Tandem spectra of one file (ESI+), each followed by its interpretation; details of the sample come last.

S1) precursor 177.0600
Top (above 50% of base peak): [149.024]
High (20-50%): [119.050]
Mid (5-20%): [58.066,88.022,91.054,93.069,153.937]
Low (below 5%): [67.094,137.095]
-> No annotation. Eluted at 297 s.

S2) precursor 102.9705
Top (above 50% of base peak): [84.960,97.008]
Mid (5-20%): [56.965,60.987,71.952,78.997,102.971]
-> Likely inorganic or metal-containing ion. Confidence 0.80. Eluted at 18 s.

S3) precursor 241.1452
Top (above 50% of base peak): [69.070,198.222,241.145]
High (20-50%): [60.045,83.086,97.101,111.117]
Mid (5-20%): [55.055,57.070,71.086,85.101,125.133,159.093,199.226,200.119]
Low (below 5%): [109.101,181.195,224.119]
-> No confident match or formula. Eluted at 708 s.

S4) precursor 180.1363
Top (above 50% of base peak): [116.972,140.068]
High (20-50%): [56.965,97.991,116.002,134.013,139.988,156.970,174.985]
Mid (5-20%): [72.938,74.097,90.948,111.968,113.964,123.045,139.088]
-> Ion formula C9H19NNaO+; adduct and structure open. Another ion of the same compound would help confirm this. Some main peaks are unassigned, so the spectrum may be mixed. Eluted at 277 s.

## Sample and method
Acquired on: Q Exactive
Sample metadata: run type: blank
Project: SEED - Saliva Dataset
Keywords: saliva, human, SEED
Repository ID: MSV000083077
